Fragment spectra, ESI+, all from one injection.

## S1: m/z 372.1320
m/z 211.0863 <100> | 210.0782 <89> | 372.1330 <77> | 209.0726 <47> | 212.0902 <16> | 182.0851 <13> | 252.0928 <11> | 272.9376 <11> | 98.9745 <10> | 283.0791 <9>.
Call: Best ion formula, uncertain: C20H17F3N3O+. This scan alone may not settle the call. Retention 3.7 min.
Peaks: 210.0782 C13H10N2O+• | 211.0863 C13H11N2O+ (C7H6F3N lost) | 252.0928 C15H11FN3+ (C5H6F2O lost) | 372.1330 C20H17F3N3O+ precursor
Structure candidates for C20H16F3N3O [M+H]+, most likely first: 25% O=C(Nc1cccc(C(F)(F)F)c1)c1ccccc1NCc1ccncc1 | 75% something else

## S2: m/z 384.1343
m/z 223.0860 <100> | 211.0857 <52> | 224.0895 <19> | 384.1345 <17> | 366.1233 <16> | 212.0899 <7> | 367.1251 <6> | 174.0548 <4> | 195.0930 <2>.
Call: Best ion formula, uncertain: C23H18N3O3+. This scan alone may not settle the call. Retention 3.7 min.
Peaks: 211.0857 C13H11N2O+ (C10H7NO2 lost) | 223.0860 C14H11N2O+ (C9H7NO2 lost) | 366.1233 C23H16N3O2+ (H2O lost) | 384.1345 C23H18N3O3+ precursor

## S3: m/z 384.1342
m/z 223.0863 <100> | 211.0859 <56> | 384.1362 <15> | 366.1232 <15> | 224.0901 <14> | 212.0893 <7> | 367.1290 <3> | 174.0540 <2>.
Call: Best ion formula, uncertain: C23H18N3O3+. This scan alone may not settle the call. Retention 3.7 min.
Peaks: 211.0859 C13H11N2O+ (C10H7NO2 lost) | 223.0863 C14H11N2O+ (C9H7NO2 lost) | 366.1232 C23H16N3O2+ (H2O lost) | 384.1362 C23H18N3O3+ precursor

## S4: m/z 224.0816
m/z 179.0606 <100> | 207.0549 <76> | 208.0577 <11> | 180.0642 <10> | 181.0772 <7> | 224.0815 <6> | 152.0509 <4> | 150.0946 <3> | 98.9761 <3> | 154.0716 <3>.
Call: Likely phenazine-1-carboxamide, NC(=O)c1cccc2nc3ccccc3nc12 (C13H9N3O, [M+H]+). This scan alone may not settle the call. Retention 3.8 min.
Peaks: 179.0606 C12H7N2+ (CH3NO lost) | 181.0772 C12H9N2+ (HNCO lost) | 207.0549 C13H7N2O+ (NH3 lost) | 224.0815 C13H10N3O+ precursor
Structure candidates for C13H9N3O [M+H]+, most likely first: 73% phenazine-1-carboxamide, NC(=O)c1cccc2nc3ccccc3nc12 | 27% something else

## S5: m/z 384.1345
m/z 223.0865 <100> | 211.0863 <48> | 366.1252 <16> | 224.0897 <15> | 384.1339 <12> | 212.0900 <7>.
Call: Best ion formula, uncertain: C23H18N3O3+. This scan alone may not settle the call. Retention 3.7 min.
Peaks: 211.0863 C13H11N2O+ (C10H7NO2 lost) | 223.0865 C14H11N2O+ (C9H7NO2 lost) | 366.1252 C23H16N3O2+ (H2O lost) | 384.1339 C23H18N3O3+ precursor

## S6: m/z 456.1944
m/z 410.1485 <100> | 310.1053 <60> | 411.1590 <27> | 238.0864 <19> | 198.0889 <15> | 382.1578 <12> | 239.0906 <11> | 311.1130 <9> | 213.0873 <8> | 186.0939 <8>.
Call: Best ion formula, uncertain: C24H27FN3O5+. This scan alone may not settle the call. Retention 3.7 min.

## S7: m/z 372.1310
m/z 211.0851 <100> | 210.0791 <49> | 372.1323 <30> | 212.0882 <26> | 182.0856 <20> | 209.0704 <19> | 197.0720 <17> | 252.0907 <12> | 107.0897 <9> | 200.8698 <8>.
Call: Best ion formula, uncertain: C20H17F3N3O+. Retention 3.7 min.

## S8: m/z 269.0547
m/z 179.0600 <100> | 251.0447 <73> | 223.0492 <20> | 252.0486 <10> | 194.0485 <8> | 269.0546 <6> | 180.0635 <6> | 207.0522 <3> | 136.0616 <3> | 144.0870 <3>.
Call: Likely Phenazine-1,6-dicarboxylic acid, O=C(O)c1cccc2nc3c(C(=O)O)cccc3nc12 (C14H8N2O4, [M+H]+). Retention 3.7 min.
Peaks: 179.0600 C12H7N2+ (C2H2O4 lost) | 223.0492 C13H7N2O2+ (CH2O2 lost) | 269.0546 C14H9N2O4+ precursor
Structure candidates for C14H8N2O4 [M+H]+, most likely first: 78% Phenazine-1,6-dicarboxylic acid, O=C(O)c1cccc2nc3c(C(=O)O)cccc3nc12 | 22% something else

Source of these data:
Source: Pseudomonas aeruginosa
MS platform: impact
Time: 72 h
Strain: PAO1
Setting: static 24-well plate, 37 C
Porcine gastric mucin % w/v: 0.5
Medium: Romling artificial sputum medium
Study: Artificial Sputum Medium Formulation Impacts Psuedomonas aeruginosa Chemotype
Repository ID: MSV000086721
